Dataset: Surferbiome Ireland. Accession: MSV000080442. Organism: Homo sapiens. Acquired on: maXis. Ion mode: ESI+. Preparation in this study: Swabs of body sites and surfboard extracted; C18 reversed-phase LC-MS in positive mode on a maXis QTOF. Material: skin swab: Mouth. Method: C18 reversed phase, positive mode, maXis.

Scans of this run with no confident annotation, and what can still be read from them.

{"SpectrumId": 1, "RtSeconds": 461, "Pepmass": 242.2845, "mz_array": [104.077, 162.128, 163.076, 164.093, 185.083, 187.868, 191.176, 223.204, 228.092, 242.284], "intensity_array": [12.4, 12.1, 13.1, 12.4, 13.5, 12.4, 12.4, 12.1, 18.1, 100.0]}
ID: Ion formula probably C16H36N+. Much of the strong signal is not assigned to this ion.

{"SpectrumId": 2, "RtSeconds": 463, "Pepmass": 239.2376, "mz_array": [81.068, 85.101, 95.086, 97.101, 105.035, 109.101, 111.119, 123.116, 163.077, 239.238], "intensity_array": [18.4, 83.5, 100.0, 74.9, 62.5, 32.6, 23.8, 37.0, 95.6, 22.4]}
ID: The ion is C16H31O+. This scan alone may not settle the call.

{"SpectrumId": 3, "RtSeconds": 465, "Pepmass": 332.1502, "mz_array": [101.060, 105.033, 106.042, 149.060, 150.063, 151.066, 189.016, 265.159, 315.126, 315.137], "intensity_array": [2.8, 12.5, 2.8, 100.0, 13.5, 5.0, 3.0, 3.5, 3.9, 3.5], "assignment": ["", "C7H5O+ benzoyl", "", "C9H9O2+ (*CCOC(=O)c1ccccc1)", "", "", "", "", "", ""]}
ID: Likely Diethylene glycol dibenzoate, O=C(OCCOCCOC(=O)c1ccccc1)c1ccccc1 (C18H18O5, [M+NH4]+). This scan alone may not settle the call.
Possible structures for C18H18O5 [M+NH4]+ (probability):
- Diethylene glycol dibenzoate, O=C(OCCOCCOC(=O)c1ccccc1)c1ccccc1, p=0.73
- other, p=0.27

{"SpectrumId": 4, "RtSeconds": 470, "Pepmass": 343.1545, "mz_array": [105.034, 125.132, 163.075, 221.189, 231.144, 261.189, 299.260, 300.270, 328.292, 341.267], "intensity_array": [39.9, 13.1, 100.0, 10.2, 10.4, 11.0, 43.4, 10.8, 10.5, 10.8], "assignment": ["C7H5O+", "C9H17+", "C10H11O2+", "", "", "", "", "", "", ""]}
ID: [M+H]+ of C20H22O5; a weak lead is Di(propylene glycol) dibenzoate, CC(COCC(C)OC(=O)c1ccccc1)OC(=O)c1ccccc1 or something close to it.
Possible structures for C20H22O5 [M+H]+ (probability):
- Di(propylene glycol) dibenzoate, CC(COCC(C)OC(=O)c1ccccc1)OC(=O)c1ccccc1, p=0.43
- 3-(3-benzoyloxypropoxy)propyl benzoate, O=C(OCCCOCCCOC(=O)c1ccccc1)c1ccccc1, p=0.08
- 2-(2-benzoyloxypropoxy)propyl benzoate, CC(COC(=O)c1ccccc1)OCC(C)OC(=O)c1ccccc1, p=0.06
- other, p=0.43

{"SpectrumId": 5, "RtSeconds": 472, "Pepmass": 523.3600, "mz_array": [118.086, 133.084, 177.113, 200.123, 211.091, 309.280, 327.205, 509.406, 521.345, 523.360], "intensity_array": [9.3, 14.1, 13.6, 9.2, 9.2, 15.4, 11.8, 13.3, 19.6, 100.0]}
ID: Ion formula probably C28H52NaO7+. This ion alone may not settle the call.

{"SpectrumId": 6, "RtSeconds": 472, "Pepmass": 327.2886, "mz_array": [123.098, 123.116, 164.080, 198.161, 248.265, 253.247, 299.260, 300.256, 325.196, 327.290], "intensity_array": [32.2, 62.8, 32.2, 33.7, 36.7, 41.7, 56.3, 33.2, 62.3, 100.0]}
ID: Ion formula probably C20H39O3+. This scan alone may not settle the call. Much of the strong signal is not assigned to this ion.

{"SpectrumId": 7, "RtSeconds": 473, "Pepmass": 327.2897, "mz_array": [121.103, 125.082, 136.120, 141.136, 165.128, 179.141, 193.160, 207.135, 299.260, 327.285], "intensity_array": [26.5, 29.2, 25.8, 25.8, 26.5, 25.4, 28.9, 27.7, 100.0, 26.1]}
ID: Ion formula probably C20H39O3+. Much of the strong signal is not assigned to this ion.

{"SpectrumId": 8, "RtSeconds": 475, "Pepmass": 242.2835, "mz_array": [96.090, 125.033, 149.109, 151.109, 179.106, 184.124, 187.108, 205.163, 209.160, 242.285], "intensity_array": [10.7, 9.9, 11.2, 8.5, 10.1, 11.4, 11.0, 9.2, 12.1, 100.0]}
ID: The ion is C16H36N+. This scan alone may not settle the call.

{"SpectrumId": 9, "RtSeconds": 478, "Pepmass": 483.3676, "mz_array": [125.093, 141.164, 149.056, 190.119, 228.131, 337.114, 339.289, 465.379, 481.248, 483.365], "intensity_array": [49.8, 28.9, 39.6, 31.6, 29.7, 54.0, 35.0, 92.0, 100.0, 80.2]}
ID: By mass alone: 141.164 C10H21+.

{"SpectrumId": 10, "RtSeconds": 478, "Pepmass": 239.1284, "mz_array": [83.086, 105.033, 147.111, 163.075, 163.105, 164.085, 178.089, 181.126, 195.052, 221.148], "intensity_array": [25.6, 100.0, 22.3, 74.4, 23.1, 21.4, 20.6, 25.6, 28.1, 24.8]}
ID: Ion formula probably C13H19O4+. Much of the strong signal is not assigned to this ion.

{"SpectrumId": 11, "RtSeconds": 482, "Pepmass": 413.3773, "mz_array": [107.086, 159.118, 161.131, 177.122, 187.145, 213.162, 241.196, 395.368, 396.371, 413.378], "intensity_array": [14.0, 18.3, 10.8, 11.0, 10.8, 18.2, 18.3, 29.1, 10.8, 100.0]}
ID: The ion is C29H49O+.

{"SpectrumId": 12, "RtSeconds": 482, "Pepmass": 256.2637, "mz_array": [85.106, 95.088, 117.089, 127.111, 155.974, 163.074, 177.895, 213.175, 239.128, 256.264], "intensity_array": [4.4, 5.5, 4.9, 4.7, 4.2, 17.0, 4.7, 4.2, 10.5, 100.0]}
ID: Ion formula probably C16H34NO+.

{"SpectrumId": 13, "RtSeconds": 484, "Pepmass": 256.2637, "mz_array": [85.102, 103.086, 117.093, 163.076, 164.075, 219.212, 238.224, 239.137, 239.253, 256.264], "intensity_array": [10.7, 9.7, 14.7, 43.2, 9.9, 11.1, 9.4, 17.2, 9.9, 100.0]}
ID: Ion formula probably C16H34NO+.

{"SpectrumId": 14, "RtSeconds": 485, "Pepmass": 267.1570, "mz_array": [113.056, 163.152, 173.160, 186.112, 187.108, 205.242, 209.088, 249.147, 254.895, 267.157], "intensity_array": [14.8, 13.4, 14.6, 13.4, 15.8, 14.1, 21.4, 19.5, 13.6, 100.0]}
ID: Ion formula probably C13H24NaO4+. This spectrum alone may not be enough to confirm it.

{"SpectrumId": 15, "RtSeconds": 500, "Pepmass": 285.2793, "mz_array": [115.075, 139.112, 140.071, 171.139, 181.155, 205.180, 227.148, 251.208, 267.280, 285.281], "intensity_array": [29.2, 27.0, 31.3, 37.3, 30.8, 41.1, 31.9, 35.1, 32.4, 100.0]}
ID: Ion formula probably C18H37O2+. Much of the strong signal is not assigned to this ion.

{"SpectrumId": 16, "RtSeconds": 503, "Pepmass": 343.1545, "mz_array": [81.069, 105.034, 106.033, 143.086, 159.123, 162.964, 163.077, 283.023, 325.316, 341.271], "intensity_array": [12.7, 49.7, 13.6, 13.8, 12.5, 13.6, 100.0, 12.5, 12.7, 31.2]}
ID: The ion is C20H23O5+. Much of the strong signal is not assigned to this ion.

{"SpectrumId": 17, "RtSeconds": 511, "Pepmass": 132.1019, "mz_array": [75.995, 85.998, 86.097, 87.104, 90.985, 111.017, 111.878, 132.103], "intensity_array": [6.6, 7.9, 72.1, 4.9, 10.5, 13.0, 8.8, 100.0], "assignment": ["", "", "C5H12N+ loss of CH2O2", "", "", "", "", "C6H14NO2+ (precursor)"]}
ID: [M+H]+ of C6H13NO2; a weak lead is Leucine, CC(C)CC(N)C(=O)O or something close to it. Likely class: Carboxylic acids and derivatives. This scan alone may not settle the call.
Possible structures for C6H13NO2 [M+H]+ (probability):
- Leucine, CC(C)CC(N)C(=O)O, p=0.59
- Isoleucine, CCC(C)C(N)C(=O)O, p=0.05
- other, p=0.36

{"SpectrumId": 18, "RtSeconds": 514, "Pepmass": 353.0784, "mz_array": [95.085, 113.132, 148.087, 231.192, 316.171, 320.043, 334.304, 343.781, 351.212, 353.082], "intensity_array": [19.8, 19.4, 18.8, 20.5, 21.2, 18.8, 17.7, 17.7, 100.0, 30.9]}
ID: By mass alone: 148.087 C8H10N3+, 113.132 C8H17+, 95.085 C7H11+.

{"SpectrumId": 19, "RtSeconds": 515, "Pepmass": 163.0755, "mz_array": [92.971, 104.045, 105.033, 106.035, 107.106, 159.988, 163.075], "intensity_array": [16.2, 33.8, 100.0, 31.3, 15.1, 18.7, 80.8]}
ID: Ion C10H11O2+, likely [M+H]+ of C10H10O2; structure open.

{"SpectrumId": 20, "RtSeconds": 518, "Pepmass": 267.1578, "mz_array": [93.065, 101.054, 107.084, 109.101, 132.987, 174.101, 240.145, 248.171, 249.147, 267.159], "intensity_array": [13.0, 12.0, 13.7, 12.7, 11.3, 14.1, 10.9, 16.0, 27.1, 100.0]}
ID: Ion formula probably C15H23O4+. This spectrum alone may not be enough to confirm it.

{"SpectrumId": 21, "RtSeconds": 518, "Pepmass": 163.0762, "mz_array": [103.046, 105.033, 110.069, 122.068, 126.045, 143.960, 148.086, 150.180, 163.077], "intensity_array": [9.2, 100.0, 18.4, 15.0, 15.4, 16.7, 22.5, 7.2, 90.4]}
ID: Candidate ion formulas, none certain: C10H11O2+, score 0.16.

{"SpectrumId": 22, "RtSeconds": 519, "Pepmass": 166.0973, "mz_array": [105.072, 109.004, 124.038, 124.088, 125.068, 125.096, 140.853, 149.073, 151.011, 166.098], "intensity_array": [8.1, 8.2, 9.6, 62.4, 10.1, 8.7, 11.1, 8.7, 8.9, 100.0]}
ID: The ion is C8H12N3O+. This scan alone may not settle the call.

{"SpectrumId": 23, "RtSeconds": 524, "Pepmass": 239.1288, "mz_array": [105.032, 117.088, 163.076, 196.130, 199.084, 222.101], "intensity_array": [42.3, 11.3, 100.0, 14.9, 9.7, 13.1], "assignment": ["", "", "C10H11O2+ loss of C3H8O2", "", "", ""]}
ID: Ion formula probably C13H19O4+. This spectrum alone may not be enough to confirm it.

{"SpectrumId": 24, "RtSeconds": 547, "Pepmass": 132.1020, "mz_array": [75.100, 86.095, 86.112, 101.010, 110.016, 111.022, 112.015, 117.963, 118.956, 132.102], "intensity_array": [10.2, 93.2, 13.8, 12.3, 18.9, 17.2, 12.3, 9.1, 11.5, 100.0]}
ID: The ion is C6H14NO2+.

{"SpectrumId": 25, "RtSeconds": 550, "Pepmass": 315.1233, "mz_array": [105.034, 149.060, 149.136, 150.068, 151.072, 163.086, 176.068, 251.155, 281.153, 313.172], "intensity_array": [12.3, 100.0, 8.1, 23.1, 8.0, 8.9, 8.4, 8.5, 8.8, 9.7], "assignment": ["C7H5O+", "C9H9O2+", "", "C9H10O2+•", "", "", "", "", "", ""]}
ID: Ion C18H19O5+, likely [M+H]+ of C18H18O5; structure open.
Possible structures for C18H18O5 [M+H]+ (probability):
- Diethylene glycol dibenzoate, O=C(OCCOCCOC(=O)c1ccccc1)c1ccccc1, p=0.31
- other, p=0.69

{"SpectrumId": 26, "RtSeconds": 560, "Pepmass": 360.1818, "mz_array": [105.034, 143.029, 149.059, 163.076, 164.080, 190.902, 221.116, 226.951, 343.162, 344.151], "intensity_array": [26.2, 3.6, 3.1, 100.0, 16.1, 4.4, 4.0, 3.2, 3.7, 4.0], "assignment": ["C7H5O+", "", "", "C10H11O2+", "", "", "C13H17O3+", "", "", ""]}
ID: [M+NH4]+ of C20H22O5; best candidate, uncertain: Di(propylene glycol) dibenzoate, CC(COCC(C)OC(=O)c1ccccc1)OC(=O)c1ccccc1. Likely class: Benzene and substituted derivatives.
Possible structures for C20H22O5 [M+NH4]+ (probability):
- Di(propylene glycol) dibenzoate, CC(COCC(C)OC(=O)c1ccccc1)OC(=O)c1ccccc1, p=0.60
- 2-(2-benzoyloxypropoxy)propyl benzoate, CC(COC(=O)c1ccccc1)OCC(C)OC(=O)c1ccccc1, p=0.14
- 2-(1-benzoyloxypropan-2-yloxy)propyl benzoate, CC(COC(=O)c1ccccc1)OC(C)COC(=O)c1ccccc1, p=0.06
- 3-(3-benzoyloxypropoxy)propyl benzoate, O=C(OCCCOCCCOC(=O)c1ccccc1)c1ccccc1, p=0.04
- other, p=0.16

{"SpectrumId": 27, "RtSeconds": 566, "Pepmass": 360.1816, "mz_array": [105.034, 106.037, 108.080, 145.103, 163.076, 164.078, 165.067, 226.952, 291.130, 325.196], "intensity_array": [36.4, 6.4, 3.3, 3.2, 100.0, 22.6, 3.2, 5.4, 4.4, 3.4], "assignment": ["C7H5O+", "", "", "", "C10H11O2+", "", "", "", "", ""]}
ID: Ion formula probably C20H26NO5+. This scan alone may not settle the call.

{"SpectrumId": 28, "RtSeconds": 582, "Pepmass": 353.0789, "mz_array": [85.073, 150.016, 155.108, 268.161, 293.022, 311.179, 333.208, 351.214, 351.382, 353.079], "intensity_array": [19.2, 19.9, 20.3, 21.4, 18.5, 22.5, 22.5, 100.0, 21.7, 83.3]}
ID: Not annotated.
